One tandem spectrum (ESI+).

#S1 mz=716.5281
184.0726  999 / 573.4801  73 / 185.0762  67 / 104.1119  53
Best ion formula, uncertain: C39H75NO8P+. A better scan would help confirm this. Confidence 0.55. Observed at 12.3 min.

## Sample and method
Sample origin: Homo sapiens
Mass spectrometer: maXis
Extract: ethyl acetate:methanol:water 2:2:1
Clinical group: cystic fibrosis
Material: lung tissue
Study: Cystic Fibrosis Human lung tissue
Accession: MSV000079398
